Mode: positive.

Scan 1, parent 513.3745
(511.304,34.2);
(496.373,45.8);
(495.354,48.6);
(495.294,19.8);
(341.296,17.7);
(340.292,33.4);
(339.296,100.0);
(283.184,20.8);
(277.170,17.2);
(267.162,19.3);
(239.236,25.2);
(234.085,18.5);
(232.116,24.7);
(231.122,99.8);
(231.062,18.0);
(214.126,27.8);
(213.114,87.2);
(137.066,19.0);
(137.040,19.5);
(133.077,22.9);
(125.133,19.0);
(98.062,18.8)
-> Low-mass fragments fit 125.133 C9H17+. No confident formula. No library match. Elutes at 7.7 min.

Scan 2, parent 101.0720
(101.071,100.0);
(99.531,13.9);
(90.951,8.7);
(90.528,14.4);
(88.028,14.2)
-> Tentative composition C4H9N2O+. Elutes at 9.9 min.

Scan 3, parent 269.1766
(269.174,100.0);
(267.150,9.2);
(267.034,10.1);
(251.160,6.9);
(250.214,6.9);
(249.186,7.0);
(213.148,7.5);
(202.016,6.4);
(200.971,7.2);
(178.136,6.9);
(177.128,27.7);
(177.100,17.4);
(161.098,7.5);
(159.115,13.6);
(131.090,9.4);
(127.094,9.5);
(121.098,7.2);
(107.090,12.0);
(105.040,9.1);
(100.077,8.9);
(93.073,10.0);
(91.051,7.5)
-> Ion formula C15H25O4+; adduct and structure open. This scan alone may not settle the call. Elutes at 3.9 min.

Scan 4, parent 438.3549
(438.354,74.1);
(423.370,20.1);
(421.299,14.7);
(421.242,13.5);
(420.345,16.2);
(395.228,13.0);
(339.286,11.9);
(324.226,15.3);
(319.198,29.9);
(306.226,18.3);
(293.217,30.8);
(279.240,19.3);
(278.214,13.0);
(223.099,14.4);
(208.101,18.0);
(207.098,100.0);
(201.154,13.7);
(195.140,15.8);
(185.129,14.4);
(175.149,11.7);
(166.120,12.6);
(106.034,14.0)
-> Neutral losses: H2O to 420.345. No confident formula. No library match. Elutes at 7.5 min.

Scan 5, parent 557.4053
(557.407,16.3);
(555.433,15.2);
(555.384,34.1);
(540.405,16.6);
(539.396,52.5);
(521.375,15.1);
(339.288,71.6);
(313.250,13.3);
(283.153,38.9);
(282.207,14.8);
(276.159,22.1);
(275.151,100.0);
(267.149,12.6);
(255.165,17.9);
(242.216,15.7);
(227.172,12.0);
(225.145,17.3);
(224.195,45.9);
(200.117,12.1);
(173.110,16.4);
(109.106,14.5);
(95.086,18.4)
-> Neutral losses: H2O to 539.396. Low-mass fragments fit 95.086 C7H11+. No confident formula. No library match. Elutes at 7.6 min.

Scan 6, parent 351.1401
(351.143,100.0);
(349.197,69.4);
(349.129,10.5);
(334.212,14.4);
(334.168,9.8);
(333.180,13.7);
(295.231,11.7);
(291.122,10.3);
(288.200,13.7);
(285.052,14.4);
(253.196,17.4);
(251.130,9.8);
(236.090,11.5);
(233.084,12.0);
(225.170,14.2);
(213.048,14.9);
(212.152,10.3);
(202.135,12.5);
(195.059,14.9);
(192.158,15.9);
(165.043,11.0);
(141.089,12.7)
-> Neutral losses: C2H4O2 to 291.122. No confident formula. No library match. Elutes at 3.9 min.

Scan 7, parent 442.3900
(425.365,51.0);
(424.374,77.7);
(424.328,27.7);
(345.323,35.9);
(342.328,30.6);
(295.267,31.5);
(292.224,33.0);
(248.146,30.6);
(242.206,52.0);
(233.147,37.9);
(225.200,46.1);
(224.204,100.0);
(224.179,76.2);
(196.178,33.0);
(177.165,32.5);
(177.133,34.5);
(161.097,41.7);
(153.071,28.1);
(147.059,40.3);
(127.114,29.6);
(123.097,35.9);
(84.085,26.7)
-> Neutral losses: NH3 to 425.365. Low-mass fragments fit 127.114 C8H15O+. No confident formula. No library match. Elutes at 8.0 min.

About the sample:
Source: Homo sapiens
Acquired on: maXis
Material: skin swab
Extract: 80% methanol
Clinical group: deceased
Treatment: decomposition of donor body outdoors
Method: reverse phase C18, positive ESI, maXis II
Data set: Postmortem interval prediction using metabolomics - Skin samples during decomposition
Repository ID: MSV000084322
